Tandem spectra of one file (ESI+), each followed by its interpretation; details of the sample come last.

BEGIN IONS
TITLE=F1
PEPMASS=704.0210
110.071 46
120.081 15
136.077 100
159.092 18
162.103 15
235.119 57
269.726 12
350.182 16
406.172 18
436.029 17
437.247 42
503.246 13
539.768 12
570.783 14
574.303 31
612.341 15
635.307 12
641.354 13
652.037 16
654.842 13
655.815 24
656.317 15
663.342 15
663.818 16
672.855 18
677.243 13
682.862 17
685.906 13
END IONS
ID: Low-mass fragments fit 136.077 C8H10NO+, 120.081 C8H10N+. Often a marker: 136.077 (tyrosine immonium); isomers are possible. The spectrum may be mixed. Observed at 5.7 min. Energy setting: 15.

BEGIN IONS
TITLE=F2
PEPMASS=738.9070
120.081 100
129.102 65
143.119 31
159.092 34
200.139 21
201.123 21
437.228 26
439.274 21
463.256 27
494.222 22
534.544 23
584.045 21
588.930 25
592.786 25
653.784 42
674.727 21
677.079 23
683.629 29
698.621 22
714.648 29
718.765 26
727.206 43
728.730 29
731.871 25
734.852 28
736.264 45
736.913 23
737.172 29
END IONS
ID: Low-mass fragments fit 143.119 C7H15N2O+, 120.081 C8H10N+. Often a marker: 120.081 (phenylalanine immonium); isomers are possible. The spectrum may be mixed. Observed at 5.8 min. Energy setting: 15.

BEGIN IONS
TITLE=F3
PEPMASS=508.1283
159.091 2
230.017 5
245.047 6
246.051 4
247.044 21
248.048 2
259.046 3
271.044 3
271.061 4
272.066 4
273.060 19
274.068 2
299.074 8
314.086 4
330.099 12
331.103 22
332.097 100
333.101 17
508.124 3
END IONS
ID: Losses from the precursor: C6H8O6 to 332.097. Candidate ion formulas, none certain: C23H26NO10S+, score 0.22. Observed at 6.6 min. Energy setting: 15.

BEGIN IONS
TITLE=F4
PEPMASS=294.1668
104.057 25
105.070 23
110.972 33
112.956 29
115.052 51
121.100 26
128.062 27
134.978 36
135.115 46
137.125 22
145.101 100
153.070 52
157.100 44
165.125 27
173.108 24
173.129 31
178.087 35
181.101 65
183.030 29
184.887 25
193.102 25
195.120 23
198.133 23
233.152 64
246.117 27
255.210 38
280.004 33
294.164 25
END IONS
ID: Losses from the precursor: C5H7NO3 to 165.125. Observed at 7.1 min. Energy setting: 15.

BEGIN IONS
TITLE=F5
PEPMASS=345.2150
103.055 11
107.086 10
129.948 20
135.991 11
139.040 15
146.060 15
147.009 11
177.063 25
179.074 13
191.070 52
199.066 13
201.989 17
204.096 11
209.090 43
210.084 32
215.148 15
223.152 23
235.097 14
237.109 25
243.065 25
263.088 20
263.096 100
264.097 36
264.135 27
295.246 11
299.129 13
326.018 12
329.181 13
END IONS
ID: Low-mass fragments fit 107.086 C8H11+, 103.055 C8H7+. Observed at 7.7 min. Energy setting: 15.

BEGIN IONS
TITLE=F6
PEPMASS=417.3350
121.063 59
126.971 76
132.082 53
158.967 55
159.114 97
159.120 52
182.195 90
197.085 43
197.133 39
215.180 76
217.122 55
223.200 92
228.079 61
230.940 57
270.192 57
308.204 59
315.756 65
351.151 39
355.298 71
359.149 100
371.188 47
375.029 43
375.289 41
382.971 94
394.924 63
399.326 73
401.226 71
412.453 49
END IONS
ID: Best ion formula, uncertain: C27H45O3+. Some main peaks are unassigned, so the spectrum may be mixed. Observed at 7.7 min. Energy setting: 15.

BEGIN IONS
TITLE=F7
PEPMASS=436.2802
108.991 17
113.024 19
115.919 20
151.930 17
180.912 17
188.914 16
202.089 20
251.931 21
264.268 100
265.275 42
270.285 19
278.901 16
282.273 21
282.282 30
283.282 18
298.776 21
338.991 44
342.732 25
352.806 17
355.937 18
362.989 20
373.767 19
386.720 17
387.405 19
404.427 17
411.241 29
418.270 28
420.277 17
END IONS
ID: Losses from the precursor: H2O to 418.270. Low-mass fragments fit 113.024 C5H5O3+. Observed at 8.5 min. Energy setting: 15.

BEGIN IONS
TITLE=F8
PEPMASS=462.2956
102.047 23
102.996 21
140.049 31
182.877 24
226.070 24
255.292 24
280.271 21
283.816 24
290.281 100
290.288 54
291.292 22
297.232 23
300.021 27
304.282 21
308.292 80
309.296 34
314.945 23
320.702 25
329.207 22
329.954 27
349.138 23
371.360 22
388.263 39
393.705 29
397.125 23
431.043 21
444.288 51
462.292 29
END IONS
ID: Losses from the precursor: H2O to 444.288. Observed at 8.7 min. Energy setting: 15.

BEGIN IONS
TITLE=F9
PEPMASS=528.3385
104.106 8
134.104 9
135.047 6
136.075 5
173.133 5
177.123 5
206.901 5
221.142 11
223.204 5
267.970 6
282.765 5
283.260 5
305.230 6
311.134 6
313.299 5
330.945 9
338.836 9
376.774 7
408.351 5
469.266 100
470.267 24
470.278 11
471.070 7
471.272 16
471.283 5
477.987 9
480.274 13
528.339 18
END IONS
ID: Losses from the precursor: C3H9N to 469.266. Low-mass fragments fit 173.133 C13H17+, 104.106 C5H14NO+. Observed at 8.7 min. Energy setting: 15.

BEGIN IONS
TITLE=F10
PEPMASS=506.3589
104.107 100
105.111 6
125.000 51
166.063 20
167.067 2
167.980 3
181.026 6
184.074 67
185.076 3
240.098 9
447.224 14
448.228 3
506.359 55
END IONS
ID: Tentatively the lipid LPC O-18:2 (C26H52NO6P, [M+H]+). Confidence 0.50. Observed at 9.0 min. Energy setting: 15.
Peak formulas, by exact mass: m/z 104.107 C5H14NO+; m/z 125.000 C2H6O4P+; m/z 166.063 C5H13NO3P+; m/z 181.026 C5H10O5P+; m/z 184.074 C5H15NO4P+; m/z 240.098 C8H19NO5P+; m/z 506.359 C26H53NO6P+ (precursor)

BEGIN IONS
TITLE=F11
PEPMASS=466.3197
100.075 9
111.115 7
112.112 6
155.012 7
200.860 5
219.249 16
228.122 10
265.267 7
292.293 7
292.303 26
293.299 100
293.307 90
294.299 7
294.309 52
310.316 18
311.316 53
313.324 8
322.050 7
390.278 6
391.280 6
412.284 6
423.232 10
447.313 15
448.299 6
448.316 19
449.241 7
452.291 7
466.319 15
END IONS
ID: Best ion formula, uncertain: C23H47NO6P+. The selected precursor is its M+2 isotope peak. Observed at 9.0 min. Energy setting: 15.

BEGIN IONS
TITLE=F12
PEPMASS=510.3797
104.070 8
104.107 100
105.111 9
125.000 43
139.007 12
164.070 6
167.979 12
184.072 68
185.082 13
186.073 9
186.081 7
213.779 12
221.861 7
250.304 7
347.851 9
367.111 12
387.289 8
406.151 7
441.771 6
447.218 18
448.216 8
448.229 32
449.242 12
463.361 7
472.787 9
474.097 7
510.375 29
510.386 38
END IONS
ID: Low-mass fragments fit 104.107 C5H14NO+, 104.070 C4H10NO2+. Often a marker: 104.107 (choline); isomers are possible. Observed at 9.0 min. Energy setting: 15.

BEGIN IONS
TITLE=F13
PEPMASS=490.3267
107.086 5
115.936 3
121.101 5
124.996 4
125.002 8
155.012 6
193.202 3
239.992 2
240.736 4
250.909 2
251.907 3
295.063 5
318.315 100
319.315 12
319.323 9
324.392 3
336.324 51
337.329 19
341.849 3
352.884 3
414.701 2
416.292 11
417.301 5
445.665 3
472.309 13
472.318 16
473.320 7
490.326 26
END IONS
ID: Ion C25H49NO6P+, likely [M+H]+ of C25H48NO6P; structure open. Class: Glycerophospholipids. Confidence 0.81. Observed at 9.1 min. Energy setting: 15.
Chance of each structure for C25H48NO6P [M+H]+: CCC=CCC=CCC=CCCCCCCCCCCNCCOP(=O)(O)OCC(O)CO (in silico) (0.06); CCCCCCCCC=CCCCCCCCCC#COCC(O)COP(=O)(O)OCCN (0.04); none of these (0.90)
Peak formulas, by exact mass: m/z 107.086 C8H11+; m/z 121.101 C9H13+; m/z 318.315 C22H40N+; m/z 336.324 C22H42NO+; m/z 416.292 C22H43NO4P+ (C3H6O2 lost); m/z 472.318 C25H47NO5P+ (H2O lost); m/z 490.326 C25H49NO6P+ (precursor)

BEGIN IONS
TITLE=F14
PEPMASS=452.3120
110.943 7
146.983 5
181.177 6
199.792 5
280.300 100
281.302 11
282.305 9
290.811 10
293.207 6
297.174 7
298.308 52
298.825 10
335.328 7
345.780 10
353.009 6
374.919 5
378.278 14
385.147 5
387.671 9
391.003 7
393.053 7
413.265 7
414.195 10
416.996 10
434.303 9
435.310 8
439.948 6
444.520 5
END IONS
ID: Best ion formula, uncertain: C22H47NO6P+. Confidence 0.59. Observed at 9.1 min. Energy setting: 15.
Peak formulas, by exact mass: m/z 280.300 C19H38N+; m/z 378.278 C19H41NO4P+ (C3H6O2 lost); m/z 434.303 C22H45NO5P+ (H2O lost)

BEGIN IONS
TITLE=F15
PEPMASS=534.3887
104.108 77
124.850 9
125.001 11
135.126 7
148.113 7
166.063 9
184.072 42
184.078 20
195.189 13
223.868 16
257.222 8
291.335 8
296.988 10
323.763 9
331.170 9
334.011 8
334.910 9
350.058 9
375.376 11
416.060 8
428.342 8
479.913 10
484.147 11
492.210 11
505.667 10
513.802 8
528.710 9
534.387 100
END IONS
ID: Low-mass fragments fit 148.113 C10H14N+, 104.108 C5H14NO+. Often a marker: 104.108 (choline); isomers are possible. Observed at 9.1 min. Energy setting: 15.

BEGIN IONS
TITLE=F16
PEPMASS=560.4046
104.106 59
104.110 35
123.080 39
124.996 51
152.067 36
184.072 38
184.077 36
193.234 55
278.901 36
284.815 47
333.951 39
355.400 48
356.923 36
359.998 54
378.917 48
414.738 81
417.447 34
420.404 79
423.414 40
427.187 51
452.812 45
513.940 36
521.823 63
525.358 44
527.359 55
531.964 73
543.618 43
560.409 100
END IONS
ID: Best ion formula, uncertain: C28H60NNaO6P+. This spectrum alone may not be enough to confirm it. Some main peaks are unassigned, so the spectrum may be mixed. Observed at 9.3 min. Energy setting: 15.

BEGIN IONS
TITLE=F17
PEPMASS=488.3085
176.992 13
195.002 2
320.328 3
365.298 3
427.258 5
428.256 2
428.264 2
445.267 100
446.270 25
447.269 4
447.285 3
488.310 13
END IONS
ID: Likely the lipid LPE O-18:1 (C23H48NO6P, [M+Na]+). Confidence 0.71. Observed at 9.5 min. Energy setting: 15.
Peak formulas, by exact mass: m/z 176.992 C3H7NaO5P+; m/z 427.258 C21H41NaO5P+ (C2H7NO lost); m/z 445.267 C21H43NaO6P+ (C2H5N lost); m/z 488.310 C23H48NNaO6P+ (precursor)

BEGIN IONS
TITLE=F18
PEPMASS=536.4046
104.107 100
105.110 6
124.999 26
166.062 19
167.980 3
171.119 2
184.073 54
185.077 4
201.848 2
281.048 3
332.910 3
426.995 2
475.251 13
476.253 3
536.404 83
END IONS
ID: Tentatively the lipid LPC O-20:1 (C28H58NO6P, [M+H]+). Confidence 0.53. Observed at 9.6 min. Energy setting: 15.
Peak formulas, by exact mass: m/z 104.107 C5H14NO+; m/z 124.999 C2H6O4P+; m/z 166.062 C5H13NO3P+; m/z 184.073 C5H15NO4P+; m/z 536.404 C28H59NO6P+ (precursor)

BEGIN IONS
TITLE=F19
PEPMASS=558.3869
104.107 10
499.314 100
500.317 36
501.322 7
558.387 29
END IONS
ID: Ion C28H58NNaO6P+, likely [M+Na]+ of C28H58NO6P; structure open. Confidence 0.91. Observed at 9.6 min. Energy setting: 15.
Peak formulas, by exact mass: m/z 104.107 C5H14NO+; m/z 499.314 C25H49NaO6P+ (C3H9N lost); m/z 558.387 C28H58NNaO6P+ (precursor)

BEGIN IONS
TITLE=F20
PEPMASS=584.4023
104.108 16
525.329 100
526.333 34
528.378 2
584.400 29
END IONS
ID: Losses from the precursor: C3H9N to 525.329. Low-mass fragments fit 104.108 C5H14NO+. Often a marker: 104.108 (choline); isomers are possible. Observed at 9.7 min. Energy setting: 15.

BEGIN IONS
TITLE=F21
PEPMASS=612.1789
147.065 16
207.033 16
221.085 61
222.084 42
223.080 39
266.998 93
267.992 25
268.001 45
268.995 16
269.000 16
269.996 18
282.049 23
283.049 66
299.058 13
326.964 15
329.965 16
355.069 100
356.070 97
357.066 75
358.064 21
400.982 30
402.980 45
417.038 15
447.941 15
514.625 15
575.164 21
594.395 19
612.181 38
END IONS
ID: Reads as siloxane background ion. A better scan would help confirm this. Confidence 0.93. Observed at 11.8 min. Energy setting: 15.

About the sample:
Acquired on: Waters SYNAPT G2-S
